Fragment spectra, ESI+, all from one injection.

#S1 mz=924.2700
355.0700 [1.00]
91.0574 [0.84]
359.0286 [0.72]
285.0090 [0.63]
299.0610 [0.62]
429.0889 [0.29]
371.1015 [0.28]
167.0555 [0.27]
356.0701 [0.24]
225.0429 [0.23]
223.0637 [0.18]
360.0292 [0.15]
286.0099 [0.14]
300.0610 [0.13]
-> Reads as siloxane background ion. Retention time: 11.1 min.

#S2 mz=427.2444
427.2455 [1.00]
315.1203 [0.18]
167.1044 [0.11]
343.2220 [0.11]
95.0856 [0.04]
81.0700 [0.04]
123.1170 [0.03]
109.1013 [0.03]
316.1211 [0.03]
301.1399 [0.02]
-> C24H36NaO5+; most likely C24H36O5 as [M+Na]+. No structure assigned. A better scan would help confirm this. Retention time: 11.2 min.
Peak formulas, by exact mass: 427.2455 C24H36NaO5+ (precursor); 315.1203 C16H20NaO5+; 301.1399 C16H22NaO4+; 167.1044 C8H16NaO2+; 123.1170 C9H15+; 109.1013 C8H13+; 95.0856 C7H11+; 81.0700 C6H9+

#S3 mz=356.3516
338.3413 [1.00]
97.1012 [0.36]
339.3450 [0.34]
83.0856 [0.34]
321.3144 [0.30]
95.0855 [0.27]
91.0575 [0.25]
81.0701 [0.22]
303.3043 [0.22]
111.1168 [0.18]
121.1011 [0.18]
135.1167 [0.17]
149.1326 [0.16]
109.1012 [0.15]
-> C22H46NO2+; most likely C22H45NO2 as [M+H]+. No structure assigned. Class: Fatty Acyls. Retention time: 11.2 min.
Peak formulas, by exact mass: 338.3413 C22H44NO+ (H2O lost); 321.3144 C22H41O+ (H2O + NH3 lost); 303.3043 C22H39+ (2 H2O + NH3 lost); 149.1326 C11H17+; 135.1167 C10H15+; 121.1011 C9H13+; 111.1168 C8H15+; 109.1012 C8H13+; 97.1012 C7H13+; 95.0855 C7H11+; 83.0856 C6H11+; 81.0701 C6H9+

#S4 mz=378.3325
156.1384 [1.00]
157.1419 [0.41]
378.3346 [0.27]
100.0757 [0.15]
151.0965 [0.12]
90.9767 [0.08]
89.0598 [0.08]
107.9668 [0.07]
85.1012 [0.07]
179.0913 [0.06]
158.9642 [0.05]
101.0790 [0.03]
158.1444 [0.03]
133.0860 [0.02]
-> C22H45NNaO2+; most likely C22H45NO2 as [M+Na]+. No structure assigned. Class: Fatty Acyls. This ion alone may not settle the call. Retention time: 11.2 min.
Peak formulas, by exact mass: 378.3346 C22H45NNaO2+ (precursor); 156.1384 C9H18NO+; 100.0757 C5H10NO+; 85.1012 C6H13+

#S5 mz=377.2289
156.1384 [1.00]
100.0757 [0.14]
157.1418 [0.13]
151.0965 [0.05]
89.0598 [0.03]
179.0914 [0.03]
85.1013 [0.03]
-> Fragments with one fitting formula: 156.1384 C9H18NO+, 100.0757 C5H10NO+. Candidate ion formulas, none certain: C17H33N2O7+ (score 0.15, explains 86%). Retention time: 11.2 min.

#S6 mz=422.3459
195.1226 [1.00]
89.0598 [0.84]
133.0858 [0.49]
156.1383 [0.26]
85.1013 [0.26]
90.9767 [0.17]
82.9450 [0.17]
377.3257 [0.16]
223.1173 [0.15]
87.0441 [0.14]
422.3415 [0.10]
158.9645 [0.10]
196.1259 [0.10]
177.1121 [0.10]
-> Tentative composition C22H48NO6+. Class: Carboxylic acids and derivatives. Retention time: 11.2 min.
Peak formulas, by exact mass: 377.3257 C21H45O5+ (CH3NO lost); 223.1173 C9H19O6+; 195.1226 C8H19O5+; 156.1383 C9H18NO+; 87.0441 C4H7O2+; 85.1013 C6H13+

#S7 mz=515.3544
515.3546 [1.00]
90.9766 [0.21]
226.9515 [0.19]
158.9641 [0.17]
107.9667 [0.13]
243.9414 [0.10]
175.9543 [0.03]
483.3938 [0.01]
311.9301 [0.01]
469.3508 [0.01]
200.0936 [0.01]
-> Tentative composition C26H52NaO8+. This ion alone may not settle the call. Retention time: 11.2 min.

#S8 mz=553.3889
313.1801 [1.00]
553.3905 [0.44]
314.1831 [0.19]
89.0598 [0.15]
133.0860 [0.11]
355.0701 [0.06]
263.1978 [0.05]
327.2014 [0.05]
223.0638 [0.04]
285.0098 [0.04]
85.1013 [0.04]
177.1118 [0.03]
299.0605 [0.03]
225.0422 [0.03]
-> Tentative composition C30H58NaO5S+. Retention time: 11.2 min.
Peak formulas, by exact mass: 553.3905 C30H58NaO5S+ (precursor); 313.1801 C15H30NaO3S+; 263.1978 C15H28NaO2+; 223.0638 C8H15O5S+
Chance of each structure for C30H58O5S [M+Na]+: Didodecyl 3,3'-sulphinylbispropionate, CCCCCCCCCCCCOC(=O)CC[S+]([O-])CCC(=O)OCCCCCCCCCCCC: 37%; something else: 63%

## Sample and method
Source given for the study: environmental samples
Acquired on: Q Exactive
Preparation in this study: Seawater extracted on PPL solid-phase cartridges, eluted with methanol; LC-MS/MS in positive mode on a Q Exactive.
Material: seawater dissolved organic matter
Method: positive mode
Extract: PPL solid-phase extraction
Study: Marine DOM Hawaii K-Bay Survey
